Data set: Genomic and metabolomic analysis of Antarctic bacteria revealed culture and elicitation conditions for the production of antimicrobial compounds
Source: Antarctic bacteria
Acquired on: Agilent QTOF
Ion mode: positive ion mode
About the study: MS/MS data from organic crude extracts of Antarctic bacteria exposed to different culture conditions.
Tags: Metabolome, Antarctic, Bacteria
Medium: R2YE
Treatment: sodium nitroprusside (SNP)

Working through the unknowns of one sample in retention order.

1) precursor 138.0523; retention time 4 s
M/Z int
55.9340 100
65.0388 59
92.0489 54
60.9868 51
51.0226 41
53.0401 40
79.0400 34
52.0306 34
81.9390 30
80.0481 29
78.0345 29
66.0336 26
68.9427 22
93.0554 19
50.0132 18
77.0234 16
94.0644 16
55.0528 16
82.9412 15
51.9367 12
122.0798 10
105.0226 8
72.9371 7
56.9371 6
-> Small ions: 55.0528 C4H7+.

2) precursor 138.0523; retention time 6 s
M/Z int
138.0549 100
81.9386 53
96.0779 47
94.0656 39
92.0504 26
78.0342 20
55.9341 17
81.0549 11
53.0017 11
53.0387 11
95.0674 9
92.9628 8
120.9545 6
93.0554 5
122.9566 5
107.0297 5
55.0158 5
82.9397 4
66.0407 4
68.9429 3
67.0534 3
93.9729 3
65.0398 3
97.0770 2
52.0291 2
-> Composition C7H8NO2+; not identified further.

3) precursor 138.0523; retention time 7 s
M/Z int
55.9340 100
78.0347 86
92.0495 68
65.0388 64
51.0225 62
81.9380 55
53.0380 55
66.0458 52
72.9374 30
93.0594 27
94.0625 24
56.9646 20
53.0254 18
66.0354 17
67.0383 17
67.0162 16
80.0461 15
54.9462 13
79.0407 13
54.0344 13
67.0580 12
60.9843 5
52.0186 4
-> Losses from the precursor: CO2 to 94.0625. Small ions: 54.0344 C3H4N+.

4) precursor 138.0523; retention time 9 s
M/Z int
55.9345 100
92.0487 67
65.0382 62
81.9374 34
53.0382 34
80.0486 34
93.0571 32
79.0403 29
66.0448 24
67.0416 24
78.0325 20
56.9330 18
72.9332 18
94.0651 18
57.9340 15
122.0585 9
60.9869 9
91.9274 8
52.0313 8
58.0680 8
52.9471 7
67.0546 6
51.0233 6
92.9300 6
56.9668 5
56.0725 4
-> Ion formula probably C5H9NNaO2+. This scan alone may not settle the call.

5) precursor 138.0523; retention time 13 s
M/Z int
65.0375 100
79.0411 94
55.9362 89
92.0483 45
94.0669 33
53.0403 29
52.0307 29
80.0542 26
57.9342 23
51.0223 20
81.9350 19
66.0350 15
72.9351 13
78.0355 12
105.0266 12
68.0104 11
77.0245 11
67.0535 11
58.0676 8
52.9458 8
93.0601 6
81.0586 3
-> Ion formula probably C5H9NNaO2+. This scan alone may not settle the call. (p = 0.69).
Peak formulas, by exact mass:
- 92.0483: C4H7NNa+ loss of CH2O2
- 68.0104: CH3NNaO+ loss of C4H6O
- 67.0535: C5H7+ loss of H2NNaO2
- 66.0350: C4H4N+ loss of CH5NaO2
- 51.0223: C4H3+ loss of CH6NNaO2

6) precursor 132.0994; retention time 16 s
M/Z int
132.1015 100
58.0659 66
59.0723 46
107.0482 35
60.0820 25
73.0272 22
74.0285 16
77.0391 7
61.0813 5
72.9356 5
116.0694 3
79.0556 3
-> Losses from the precursor: C3H9N to 73.0272. Small ions: 73.0272 C3H5O2+, 58.0659 C3H8N+.

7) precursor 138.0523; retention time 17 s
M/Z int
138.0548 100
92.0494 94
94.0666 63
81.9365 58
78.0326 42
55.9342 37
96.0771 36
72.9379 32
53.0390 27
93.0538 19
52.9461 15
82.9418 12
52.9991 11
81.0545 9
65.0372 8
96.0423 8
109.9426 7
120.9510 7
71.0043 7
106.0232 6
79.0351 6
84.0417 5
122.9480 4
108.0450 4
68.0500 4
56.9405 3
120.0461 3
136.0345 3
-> Losses from the precursor: C2H4O2 to 78.0326. Small ions: 53.0390 C4H5+.

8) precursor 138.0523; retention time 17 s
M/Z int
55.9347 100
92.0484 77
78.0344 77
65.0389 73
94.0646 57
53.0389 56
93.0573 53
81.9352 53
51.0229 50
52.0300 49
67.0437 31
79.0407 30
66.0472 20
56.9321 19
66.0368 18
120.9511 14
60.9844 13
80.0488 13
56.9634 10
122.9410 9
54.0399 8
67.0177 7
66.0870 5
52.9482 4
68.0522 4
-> Ion formula probably C5H9NNaO2+. This scan alone may not settle the call. (p = 0.69).
Peak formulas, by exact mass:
- 92.0484: C4H7NNa+ loss of CH2O2
- 80.0488: C5H6N+ loss of H3NaO2
- 78.0344: C5H4N+ loss of H5NaO2
- 67.0177: C4H3O+ loss of CH6NNaO
- 65.0389: C5H5+ loss of H4NNaO2
- 53.0389: C4H5+ loss of CH4NNaO2
- 51.0229: C4H3+ loss of CH6NNaO2

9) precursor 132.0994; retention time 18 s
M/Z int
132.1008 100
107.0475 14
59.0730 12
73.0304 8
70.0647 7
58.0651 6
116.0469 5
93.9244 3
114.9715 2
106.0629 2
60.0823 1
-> Small ions: 58.0651 C3H8N+.

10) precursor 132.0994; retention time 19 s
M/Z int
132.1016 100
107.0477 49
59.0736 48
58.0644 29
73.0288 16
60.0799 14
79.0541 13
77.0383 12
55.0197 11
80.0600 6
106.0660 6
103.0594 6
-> Small ions: 58.0644 C3H8N+.

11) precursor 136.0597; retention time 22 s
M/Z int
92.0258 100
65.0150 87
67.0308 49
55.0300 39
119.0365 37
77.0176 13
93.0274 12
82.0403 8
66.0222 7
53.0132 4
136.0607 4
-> Ion formula probably C4H10NO4+. This scan alone may not settle the call. Some main peaks are unassigned, so the spectrum may be mixed.

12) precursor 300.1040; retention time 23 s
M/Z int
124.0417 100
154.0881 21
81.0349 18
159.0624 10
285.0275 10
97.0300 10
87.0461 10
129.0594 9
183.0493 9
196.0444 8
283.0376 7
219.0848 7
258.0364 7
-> Composition C13H18NO7+; not identified further. This scan alone may not settle the call.

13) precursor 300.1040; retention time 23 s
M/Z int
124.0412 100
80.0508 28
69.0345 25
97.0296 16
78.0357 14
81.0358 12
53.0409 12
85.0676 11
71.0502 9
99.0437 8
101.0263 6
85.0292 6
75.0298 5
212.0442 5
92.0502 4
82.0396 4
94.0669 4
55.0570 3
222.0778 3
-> Composition C13H18NO7+; not identified further. This scan alone may not settle the call. Some main peaks are unassigned, so the spectrum may be mixed.

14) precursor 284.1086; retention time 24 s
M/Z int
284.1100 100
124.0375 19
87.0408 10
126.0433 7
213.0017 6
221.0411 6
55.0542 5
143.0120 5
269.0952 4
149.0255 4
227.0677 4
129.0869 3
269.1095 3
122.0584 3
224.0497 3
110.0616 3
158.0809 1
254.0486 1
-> Losses from the precursor: C6H10O5 to 122.0584. Small ions: 55.0542 C4H7+.

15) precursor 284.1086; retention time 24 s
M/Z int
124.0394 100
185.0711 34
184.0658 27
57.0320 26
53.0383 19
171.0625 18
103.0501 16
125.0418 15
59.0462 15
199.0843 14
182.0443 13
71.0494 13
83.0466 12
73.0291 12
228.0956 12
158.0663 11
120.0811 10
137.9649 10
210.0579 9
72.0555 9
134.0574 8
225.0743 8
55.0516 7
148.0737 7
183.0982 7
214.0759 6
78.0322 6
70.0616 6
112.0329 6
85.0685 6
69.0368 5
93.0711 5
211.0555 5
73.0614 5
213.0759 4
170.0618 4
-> Small ions: 120.0811 C8H10N+, 93.0711 C7H9+, 73.0291 C3H5O2+, 57.0320 C3H5O+.

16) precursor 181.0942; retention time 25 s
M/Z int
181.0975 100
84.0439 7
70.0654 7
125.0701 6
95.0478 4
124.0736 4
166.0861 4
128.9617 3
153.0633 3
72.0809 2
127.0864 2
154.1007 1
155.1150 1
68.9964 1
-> Losses from the precursor: C2H4 to 153.0633. Small ions: 72.0809 C4H10N+, 70.0654 C4H8N+.
